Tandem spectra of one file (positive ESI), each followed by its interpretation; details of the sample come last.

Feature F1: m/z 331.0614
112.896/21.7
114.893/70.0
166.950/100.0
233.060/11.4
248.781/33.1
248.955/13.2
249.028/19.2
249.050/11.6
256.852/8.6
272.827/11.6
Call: Reads as inorganic or metal-containing ion. RT 0.4 min.

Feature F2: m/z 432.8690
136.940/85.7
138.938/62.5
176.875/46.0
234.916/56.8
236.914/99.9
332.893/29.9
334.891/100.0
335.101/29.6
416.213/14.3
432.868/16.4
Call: Reads as inorganic or metal-containing ion. RT 0.5 min.

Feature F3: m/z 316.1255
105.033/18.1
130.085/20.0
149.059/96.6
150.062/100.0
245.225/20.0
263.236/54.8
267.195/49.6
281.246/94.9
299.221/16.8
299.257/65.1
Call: No confident match or formula. RT 0.8 min.

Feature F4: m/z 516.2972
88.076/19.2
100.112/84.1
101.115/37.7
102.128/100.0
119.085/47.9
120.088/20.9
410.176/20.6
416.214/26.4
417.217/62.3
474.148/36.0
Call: Low-mass fragments fit 119.085 C9H11+, 102.128 C6H16N+, 100.112 C6H14N+, 88.076 C4H10NO+. RT 0.8 min.

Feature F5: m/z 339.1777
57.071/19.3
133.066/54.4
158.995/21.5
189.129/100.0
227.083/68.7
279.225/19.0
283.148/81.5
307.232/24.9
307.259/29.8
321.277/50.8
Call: Unknown. RT 1.4 min.

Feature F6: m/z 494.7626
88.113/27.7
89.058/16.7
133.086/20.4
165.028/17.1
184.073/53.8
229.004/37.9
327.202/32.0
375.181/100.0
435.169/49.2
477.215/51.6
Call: Low-mass fragments fit 89.058 C4H9O2+, 88.113 C5H14N+. RT 1.7 min.

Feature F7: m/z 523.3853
86.098/3.8
104.108/21.2 <C5H14NO+>
105.111/5.7
125.000/6.4 <C2H6O4P+>
184.074/100.0 <C5H15NO4P+>
185.076/31.3
258.110/2.2
340.293/5.0
505.349/43.3
521.678/3.9
Call: A weak lead: LPC O-18:2, C26H52NO6P, [M+NH4]+. RT 1.8 min.

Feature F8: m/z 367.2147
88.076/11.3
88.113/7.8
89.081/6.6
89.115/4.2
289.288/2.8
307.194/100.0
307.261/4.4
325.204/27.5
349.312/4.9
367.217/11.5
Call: Mass differences fit C2H2O to 325.204, C2H4O2 to 307.194. Low-mass fragments fit 88.113 C5H14N+, 88.076 C4H10NO+. Tentative formulas, best first: C21H27N4O2+, score 0.10. RT 2.0 min.

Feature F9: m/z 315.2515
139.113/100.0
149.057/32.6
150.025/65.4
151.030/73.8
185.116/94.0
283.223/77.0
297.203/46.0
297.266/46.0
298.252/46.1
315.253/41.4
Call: Mass differences fit CH4O to 283.223. Low-mass fragments fit 139.113 C9H15O+. RT 2.4 min.

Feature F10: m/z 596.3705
104.108/4.0 <C5H14NO+>
146.982/2.3 <C2H5NaO4P+>
279.237/0.7
297.248/1.1
391.323/2.1
506.368/0.7
537.296/36.4 <C27H47NaO7P+>
545.402/12.6
579.239/1.3
596.370/100.0 <precursor>
Call: Probably LPC 22:3, C30H56NO7P, as [M+Na]+. RT 2.4 min.

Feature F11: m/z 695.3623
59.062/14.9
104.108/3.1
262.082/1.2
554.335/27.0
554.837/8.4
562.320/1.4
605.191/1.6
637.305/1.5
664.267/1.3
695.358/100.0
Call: Best ion formula, uncertain: C35H57N2O8P2+. This ion alone may not settle the call. RT 2.5 min.

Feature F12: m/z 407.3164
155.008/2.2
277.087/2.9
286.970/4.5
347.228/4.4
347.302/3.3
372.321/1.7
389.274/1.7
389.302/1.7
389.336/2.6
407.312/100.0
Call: Unassigned. RT 3.0 min.

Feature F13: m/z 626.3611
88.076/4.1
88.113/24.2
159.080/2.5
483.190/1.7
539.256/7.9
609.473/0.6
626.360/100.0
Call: Low-mass fragments fit 88.113 C5H14N+, 88.076 C4H10NO+. Tentative formulas, best first: C36H53NO6P+, score 0.09. RT 3.0 min.

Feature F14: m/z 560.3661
88.112/1.2
104.106/3.8 <C5H14NO+>
355.320/4.1 <C22H43O3+>
397.291/2.6
457.271/2.3
501.295/44.9 <C24H47NaO7P+>
504.138/2.4
525.373/2.5
525.896/2.3
560.367/100.0 <precursor>
Call: C27H56NNaO7P+; most likely C27H56NO7P as [M+Na]+. No structure assigned. Class: Glycerophospholipids. RT 3.0 min.

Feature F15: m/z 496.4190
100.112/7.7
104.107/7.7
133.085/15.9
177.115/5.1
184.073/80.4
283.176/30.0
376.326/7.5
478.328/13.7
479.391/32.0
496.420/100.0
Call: Mass differences fit NH3 to 479.391. Low-mass fragments fit 104.107 C5H14NO+, 100.112 C6H14N+. RT 3.1 min.

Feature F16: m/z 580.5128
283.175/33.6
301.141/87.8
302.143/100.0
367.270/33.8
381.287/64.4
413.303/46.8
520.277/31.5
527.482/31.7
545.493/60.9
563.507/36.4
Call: Unassigned. RT 4.9 min.

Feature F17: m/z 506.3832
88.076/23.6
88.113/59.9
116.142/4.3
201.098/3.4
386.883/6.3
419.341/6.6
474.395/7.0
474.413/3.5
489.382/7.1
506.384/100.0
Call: Low-mass fragments fit 116.142 C7H18N+, 88.113 C5H14N+, 88.076 C4H10NO+. Tentative formulas, best first: C30H52NO5+, score 0.44. RT 5.1 min.

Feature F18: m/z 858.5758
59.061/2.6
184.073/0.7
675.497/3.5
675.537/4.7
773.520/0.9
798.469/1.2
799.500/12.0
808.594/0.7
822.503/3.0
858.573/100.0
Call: Mass differences fit C3H9N to 799.500. Low-mass fragments fit 59.061 C2H7N2+. RT 5.1 min.

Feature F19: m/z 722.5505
280.264/1.9 <C18H34NO+>
462.798/2.5
502.497/8.4 <C34H64NO+>
503.502/1.5
520.509/9.2 <C34H66NO2+>
521.513/1.9
682.447/2.9
693.012/7.4
693.513/4.4 <C40H72NO6P+•>
722.549/100.0 <precursor>
Call: A weak lead: PC O-34:4, C42H78NO7P, [M+H-H2O]+. A better scan would help confirm this. RT 6.0 min.

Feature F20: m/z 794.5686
162.956/1.4
184.073/20.8 <C5H15NO4P+>
611.443/0.9 <C35H64O6P+>
709.581/0.7
735.436/11.7
794.568/100.0 <precursor>
Call: Best ion formula, uncertain: C45H81NO8P+. RT 6.0 min.

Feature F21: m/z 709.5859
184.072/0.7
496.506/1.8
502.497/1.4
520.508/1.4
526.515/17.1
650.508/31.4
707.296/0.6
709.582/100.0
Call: Mass differences fit C3H9N to 650.508. Tentative formulas, best first: C38H82N2O7P+, score 0.10; C45H77N2O4+, score 0.08. RT 6.1 min.

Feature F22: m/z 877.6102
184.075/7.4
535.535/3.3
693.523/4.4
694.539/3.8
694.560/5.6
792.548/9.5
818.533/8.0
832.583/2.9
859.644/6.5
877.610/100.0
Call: Mass differences fit CH3NO to 832.583, C3H9N to 818.533. RT 6.2 min.

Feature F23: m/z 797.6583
146.982/3.3
184.073/52.3 <C5H15NO4P+>
185.077/2.5
592.539/5.3 <C34H75NO4P+>
614.520/13.9
737.509/1.8
738.511/20.9
786.601/7.7
787.601/1.7
797.648/100.0 <precursor>
Call: Probably SM 41:3;O2, C46H89N2O6P, as [M+H]+. RT 7.1 min.

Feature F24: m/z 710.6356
343.223/4.9
369.352/24.5 <C27H45+>
409.331/10.1 <C25H45O4+>
411.346/34.7 <C25H47O4+>
437.361/17.4 <C27H49O4+>
577.518/18.2 <C37H69O4+>
605.547/11.9 <C39H73O4+>
674.682/6.3
692.693/23.3
710.634/100.0 <precursor>
Call: Best ion formula, uncertain: C43H84NO6+. A better scan would help confirm this. RT 9.2 min.

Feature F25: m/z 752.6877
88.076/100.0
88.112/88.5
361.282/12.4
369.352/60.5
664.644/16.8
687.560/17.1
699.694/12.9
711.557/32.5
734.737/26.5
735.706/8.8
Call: Low-mass fragments fit 88.112 C5H14N+, 88.076 C4H10NO+. RT 9.2 min.

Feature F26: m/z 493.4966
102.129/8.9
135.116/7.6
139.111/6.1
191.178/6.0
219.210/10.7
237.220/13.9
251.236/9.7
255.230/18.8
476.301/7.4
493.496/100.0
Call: Low-mass fragments fit 102.129 C6H16N+. RT 9.4 min.

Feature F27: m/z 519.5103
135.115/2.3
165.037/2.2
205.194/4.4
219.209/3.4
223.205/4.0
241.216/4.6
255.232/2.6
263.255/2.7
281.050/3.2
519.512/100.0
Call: Unknown. RT 9.5 min.

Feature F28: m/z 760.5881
184.072/26.8 <C5H15NO4P+>
185.076/0.9
743.626/1.1
758.124/0.9
760.584/100.0 <precursor>
Call: C42H83NO8P+; most likely C42H82NO8P as [M+H]+. No structure assigned. Class: Glycerophospholipids. RT 9.5 min.

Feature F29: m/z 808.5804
146.981/0.8 <C2H5NaO4P+>
184.073/10.2
549.487/0.7
603.537/0.9
625.516/6.0
749.510/6.4 <C41H75NaO8P+>
790.762/0.9
808.584/100.0 <precursor>
Call: Best ion formula, uncertain: C44H84NNaO8P+. This ion alone may not settle the call. RT 9.6 min.

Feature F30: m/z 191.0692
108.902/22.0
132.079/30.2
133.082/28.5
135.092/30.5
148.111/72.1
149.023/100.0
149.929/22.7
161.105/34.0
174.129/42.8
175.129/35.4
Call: No annotation. RT 9.6 min.

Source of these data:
Species: Ovis aries
Study design: Pregnant sheep were exposed to three doses of bisphenol A (BPA) during gestation, and plasma lipid profiles were compared with untreated controls. The aim is to test whether gestational BPA exposure alters circulating free fatty acids and causes dyslipidemia.
Dose: medium
Treatment: gestational BPA
Material: plasma
Project: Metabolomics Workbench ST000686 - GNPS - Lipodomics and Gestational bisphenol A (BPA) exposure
